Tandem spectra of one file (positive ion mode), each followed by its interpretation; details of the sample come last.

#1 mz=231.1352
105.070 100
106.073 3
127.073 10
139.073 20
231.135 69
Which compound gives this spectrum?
Tentatively 2-N-[(2-methylphenyl)methyl]-1,3,5-triazine-2,4,6-triamine, Cc1ccccc1CNc1nc(N)nc(N)n1 (C11H14N6, [M+H]+). Confidence 0.51. tR 168 s.
Possible structures for C11H14N6 [M+H]+ (probability): 2-N-[(2-methylphenyl)methyl]-1,3,5-triazine-2,4,6-triamine, Cc1ccccc1CNc1nc(N)nc(N)n1, p=0.51 | 2-N-[(4-methylphenyl)methyl]-1,3,5-triazine-2,4,6-triamine, Cc1ccc(CNc2nc(N)nc(N)n2)cc1, p=0.04 | not listed, p=0.45

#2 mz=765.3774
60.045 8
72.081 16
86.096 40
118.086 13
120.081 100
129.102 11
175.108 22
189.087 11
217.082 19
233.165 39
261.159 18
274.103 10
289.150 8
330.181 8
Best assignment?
Likely formula C34H52N8O12 ([M+H]+, ion C34H53N8O12+). Confidence 0.88. tR 168 s.
Annotated peaks: m/z 60.045 C2H6NO+ | m/z 72.081 C4H10N+ | m/z 86.096 C5H12N+ | m/z 118.086 C5H12NO2+ | m/z 120.081 C8H10N+ | m/z 129.102 C6H13N2O+ | m/z 175.108 C7H15N2O3+ | m/z 189.087 C7H13N2O4+ | m/z 217.082 C8H13N2O5+ | m/z 233.165 C14H21N2O+ | m/z 261.159 C15H21N2O2+ | m/z 274.103 C10H16N3O6+ | m/z 289.150 C11H21N4O5+ | m/z 330.181 C18H24N3O3+

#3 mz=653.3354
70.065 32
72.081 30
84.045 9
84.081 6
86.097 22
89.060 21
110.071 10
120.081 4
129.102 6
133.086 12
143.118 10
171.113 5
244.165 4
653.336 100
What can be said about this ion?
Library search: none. Candidate ion formulas, none certain: C26H49N6O13+ (100% of fragment height). Small ions: 171.113 C8H15N2O2+, 143.118 C7H15N2O+, 133.086 C6H13O3+, 129.102 C6H13N2O+, 120.081 C8H10N+, 110.071 C5H8N3+, 89.060 C4H9O2+, 86.097 C5H12N+, 84.081 C5H10N+, 84.045 C4H6NO+, 72.081 C4H10N+, 70.065 C4H8N+. tR 181 s.

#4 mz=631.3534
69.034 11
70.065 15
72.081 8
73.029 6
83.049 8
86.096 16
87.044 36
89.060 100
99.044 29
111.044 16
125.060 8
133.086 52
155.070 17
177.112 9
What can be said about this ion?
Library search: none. No formula scored well. Small ions: 155.070 C8H11O3+, 133.086 C6H13O3+, 125.060 C7H9O2+, 111.044 C6H7O2+, 99.044 C5H7O2+, 89.060 C4H9O2+, 87.044 C4H7O2+, 86.096 C5H12N+, 83.049 C5H7O+, 73.029 C3H5O2+, 72.081 C4H10N+, 70.065 C4H8N+, 69.034 C4H5O+. tR 181 s.

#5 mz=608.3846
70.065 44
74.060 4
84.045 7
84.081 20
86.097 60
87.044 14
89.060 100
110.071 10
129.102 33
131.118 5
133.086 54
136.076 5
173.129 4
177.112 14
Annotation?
Best ion formula, uncertain: C26H58NO14+. Confidence 0.78. tR 183 s.
Annotated peaks: m/z 87.044 C4H7O2+ | m/z 89.060 C4H9O2+ | m/z 133.086 C6H13O3+ | m/z 177.112 C8H17O4+

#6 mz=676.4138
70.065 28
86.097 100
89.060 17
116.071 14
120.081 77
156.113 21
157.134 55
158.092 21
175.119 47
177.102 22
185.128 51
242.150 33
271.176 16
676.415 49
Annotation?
Best ion formula, uncertain: C32H54N9O7+. Confidence 0.61. tR 183 s.
Possible structures for C32H53N9O7 [M+H]+ (probability): CC(C)CC(NC(=O)CNC(=O)C(CC(C)C)NC(=O)C(N)Cc1ccccc1)C(=O)NC(C)C(=O)NC(CCCN=C(N)N)C(=O)O, p=0.30 | not listed, p=0.70
Annotated peaks: m/z 70.065 C4H8N+ | m/z 86.097 C5H12N+ | m/z 116.071 C5H10NO2+ | m/z 120.081 C8H10N+ | m/z 156.113 C7H14N3O+ | m/z 157.134 C8H17N2O+ | m/z 158.092 C6H12N3O2+ | m/z 175.119 C6H15N4O2+ | m/z 177.102 C10H13N2O+ | m/z 185.128 C9H17N2O2+ | m/z 242.150 C11H20N3O3+ | m/z 271.176 C12H23N4O3+ | m/z 676.415 C32H54N9O7+ precursor

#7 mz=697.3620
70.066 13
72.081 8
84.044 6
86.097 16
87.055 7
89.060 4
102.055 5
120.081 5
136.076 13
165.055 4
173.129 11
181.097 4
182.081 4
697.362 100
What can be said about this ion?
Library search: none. No formula scored well. Small ions: 173.129 C8H17N2O2+, 136.076 C8H10NO+, 120.081 C8H10N+, 102.055 C4H8NO2+, 89.060 C4H9O2+, 87.055 C3H7N2O+, 86.097 C5H12N+, 84.044 C4H6NO+, 72.081 C4H10N+, 70.066 C4H8N+. tR 185 s.

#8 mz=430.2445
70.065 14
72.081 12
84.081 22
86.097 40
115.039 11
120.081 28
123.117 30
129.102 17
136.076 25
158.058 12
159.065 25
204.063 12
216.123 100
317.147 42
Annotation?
Best ion formula, uncertain: C21H36NO8+. Confidence 0.58. tR 187 s.
Possible structures for C21H35NO8 [M+H]+ (probability): CC1(C)CC(OC(=O)CCCC(=O)O)CC(C)(C)N1CCOC(=O)CCCC(=O)O (in silico), p=0.14 | not listed, p=0.86
Annotated peaks: m/z 70.065 C4H8N+ | m/z 72.081 C4H10N+ | m/z 84.081 C5H10N+ | m/z 86.097 C5H12N+ | m/z 115.039 C5H7O3+ | m/z 120.081 C8H10N+ | m/z 123.117 C9H15+ | m/z 136.076 C8H10NO+ | m/z 159.065 C7H11O4+ | m/z 216.123 C10H18NO4+ | m/z 317.147 C14H23NO7+•

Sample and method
Species: Mus musculus
MS platform: Q Exactive
Strain: C57BL/6N
Material: serum
Method: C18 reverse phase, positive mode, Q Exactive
Health: healthy
Treatment: control (no sleep deprivation)
Extract: methanol-water (4:1)
Study: ONR Primary - plasma
